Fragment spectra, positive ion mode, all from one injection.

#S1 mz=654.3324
337.023 8% = C11H15O8P2+ / 393.085 10% = C15H23O8P2+ / 469.116 7% = C21H27O8P2+ / 525.178 27% = C25H35O8P2+ / 581.240 87% = C29H43O8P2+ (C4H11N lost) / 582.818 2% / 635.278 4% / 637.303 100% = C33H51O8P2+ (NH3 lost) / 638.364 6% / 638.761 9% / 638.963 8% / 639.148 9% / 639.338 6% / 639.552 4% / 654.329 21% = precursor
-> [M+NH4]+ of C33H50O8P2; best candidate, uncertain: CC(C)(C)c1ccc(OP2(=O)OCC3(CO2)COP(=O)(Oc2ccc(C(C)(C)C)cc2C(C)(C)C)OC3)c(C(C)(C)C)c1. Observed at 2.5 min.
Structure candidates for C33H50O8P2 [M+NH4]+, most likely first: CC(C)(C)c1ccc(OP2(=O)OCC3(CO2)COP(=O)(Oc2ccc(C(C)(C)C)cc2C(C)(C)C)OC3)c(C(C)(C)C)c1 0.63 | other 0.37

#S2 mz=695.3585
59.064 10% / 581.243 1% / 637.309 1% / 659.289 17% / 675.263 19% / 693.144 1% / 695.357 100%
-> Ion formula probably C35H57N2O8P2+. This ion alone may not settle the call. Observed at 2.5 min.

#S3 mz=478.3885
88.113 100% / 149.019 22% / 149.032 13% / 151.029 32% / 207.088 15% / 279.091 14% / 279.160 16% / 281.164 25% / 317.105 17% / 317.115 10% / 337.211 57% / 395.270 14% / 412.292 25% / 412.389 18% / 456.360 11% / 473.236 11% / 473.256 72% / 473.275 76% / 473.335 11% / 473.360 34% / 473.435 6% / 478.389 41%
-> Ion formula probably C29H52NO4+. This scan alone may not settle the call. Some main peaks are unassigned, so the spectrum may be mixed. Observed at 2.9 min.

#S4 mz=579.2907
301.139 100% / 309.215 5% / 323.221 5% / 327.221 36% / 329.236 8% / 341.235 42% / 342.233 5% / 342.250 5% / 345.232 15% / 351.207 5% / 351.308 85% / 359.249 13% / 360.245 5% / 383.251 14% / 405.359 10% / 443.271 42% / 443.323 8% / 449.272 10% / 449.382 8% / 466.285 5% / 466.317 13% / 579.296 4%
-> Ion formula probably C32H44NaO8+. This scan alone may not settle the call. Observed at 3.1 min.

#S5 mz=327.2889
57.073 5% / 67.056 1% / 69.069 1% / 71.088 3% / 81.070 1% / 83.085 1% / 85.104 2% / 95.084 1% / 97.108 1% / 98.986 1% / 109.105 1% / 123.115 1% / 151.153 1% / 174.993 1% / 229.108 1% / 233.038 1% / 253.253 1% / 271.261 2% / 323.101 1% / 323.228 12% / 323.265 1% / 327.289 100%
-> The ion is C20H39O3+. Observed at 3.2 min.

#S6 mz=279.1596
121.029 7% = C7H5O2+ / 149.023 100% = C8H5O3+ / 205.086 17% = C12H13O3+ (C4H10O lost) / 279.159 10% = precursor
-> [M+H]+ of C16H22O4; a weak lead is Dibutyl phthalate, CCCCOC(=O)c1ccccc1C(=O)OCCCC or something close to it. Likely class: Benzene and substituted derivatives. Observed at 3.4 min.
Structure candidates for C16H22O4 [M+H]+, most likely first: Dibutyl phthalate, CCCCOC(=O)c1ccccc1C(=O)OCCCC 0.41 | Octyl hydrogen phthalate, CCCCCCCCOC(=O)c1ccccc1C(=O)O 0.10 | Butyl isobutyl phthalate, CCCCOC(=O)c1ccccc1C(=O)OCC(C)C 0.07 | other 0.42

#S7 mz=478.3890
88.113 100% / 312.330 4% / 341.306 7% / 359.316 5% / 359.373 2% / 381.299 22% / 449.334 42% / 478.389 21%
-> The ion is C29H52NO4+. This scan alone may not settle the call. Observed at 3.7 min.

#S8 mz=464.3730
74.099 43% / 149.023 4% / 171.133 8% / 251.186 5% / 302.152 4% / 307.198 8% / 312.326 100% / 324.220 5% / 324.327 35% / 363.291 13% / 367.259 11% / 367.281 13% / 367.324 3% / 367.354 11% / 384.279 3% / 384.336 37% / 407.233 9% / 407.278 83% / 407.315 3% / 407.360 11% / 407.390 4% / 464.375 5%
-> Ion formula probably C28H50NO4+. Observed at 3.9 min.

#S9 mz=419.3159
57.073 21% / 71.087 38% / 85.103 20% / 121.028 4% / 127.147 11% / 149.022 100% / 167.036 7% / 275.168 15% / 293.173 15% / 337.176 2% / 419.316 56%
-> The ion is C26H43O4+. This scan alone may not settle the call. Observed at 4.6 min.

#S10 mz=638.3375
215.144 3% / 223.052 7% = C11H12O3P+ / 271.206 7% = C19H27O+ / 279.115 9% = C15H20O3P+ / 335.178 12% = C19H28O3P+ / 397.060 3% / 433.153 2% / 453.122 15% = C21H27O7P2+ / 509.184 45% = C25H35O7P2+ / 565.247 41% = C29H43O7P2+ (C4H11N lost) / 619.334 2% / 621.309 100% = C33H51O7P2+ (NH3 lost) / 622.941 3% / 638.336 23% = precursor
-> Ion formula probably C33H54NO7P2+. Observed at 4.8 min.
Structure candidates for C33H50O7P2 [M+NH4]+, most likely first: CC(C)(C)c1ccc(OP2OCC3(CO2)COP(=O)(Oc2ccc(C(C)(C)C)cc2C(C)(C)C)OC3)c(C(C)(C)C)c1 0.39 | other 0.61

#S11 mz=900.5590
184.073 3% / 599.500 3% / 623.503 100% / 876.556 83% / 883.532 22% = C47H80O13P+ (NH3 lost) / 888.581 6% / 900.561 28% = precursor
-> Ion formula probably C47H83NO13P+. Observed at 5.1 min.

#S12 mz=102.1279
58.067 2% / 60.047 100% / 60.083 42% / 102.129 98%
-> Ion formula probably C6H16N+. Some main peaks are unassigned, so the spectrum may be mixed. Observed at 5.2 min.

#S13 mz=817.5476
163.111 2% / 179.106 2% / 217.159 16% = C15H21O+ / 219.174 61% = C15H23O+ / 260.165 5% = C16H22NO2+ / 346.177 18% = C18H24N3O4+ / 508.279 2% / 540.476 4% / 564.342 72% = C33H46N3O5+ / 576.267 2% / 599.506 10% / 632.333 29% = C36H46N3O7+ / 664.467 6% = C40H62N3O5+ / 688.395 34% = C40H54N3O7+ / 723.542 21% / 744.459 15% = C44H62N3O7+ (C4H11N lost) / 782.509 37% = C48H68N3O6+ (H2O + NH3 lost) / 817.545 100% = precursor
-> Ion C48H73N4O7+, likely [M+NH4]+ of C48H69N3O7; structure open. Likely class: Benzene and substituted derivatives. Observed at 5.3 min.
Structure candidates for C48H69N3O7 [M+NH4]+, most likely first: CC(C)(C)c1cc(Cn2c(=O)n(Cc3cc(C(C)(C)C)c(O)c(C(C)(C)C)c3)c(=O)n(C(O)c3cc(C(C)(C)C)c(O)c(C(C)(C)C)c3)c2=O)cc(C(C)(C)C)c1O (in silico) 0.12 | CC(C)(C)c1cc(Cn2c(=O)n(Cc3cc(C(C)(C)C)c(O)c(C(C)(C)C)c3)c(=O)n(Cc3cc(C(C)(C)C)c(O)c(C(C)(C)CO)c3)c2=O)cc(C(C)(C)C)c1O (in silico) 0.04 | other 0.84

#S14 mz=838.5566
385.273 3% / 601.519 22% = C39H69O4+ / 645.487 100% / 649.520 15% / 653.537 4% / 721.589 3% / 728.517 6% / 730.534 24% = C44H75O6P+• / 786.506 81% = C45H73NO8P+ (CH8O2 lost)
-> Ion formula probably C46H81NO10P+. Observed at 5.4 min.

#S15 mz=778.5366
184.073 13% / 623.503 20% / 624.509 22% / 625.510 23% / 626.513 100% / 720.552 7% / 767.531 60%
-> Ion C44H77NO8P+, likely [M+H]+ of C44H76NO8P; structure open. Observed at 6.2 min.

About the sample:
Organism or sample type: Mus musculus
Sample metadata: genotype: wild type; material: retinal tissue; time: 1 year old
Project: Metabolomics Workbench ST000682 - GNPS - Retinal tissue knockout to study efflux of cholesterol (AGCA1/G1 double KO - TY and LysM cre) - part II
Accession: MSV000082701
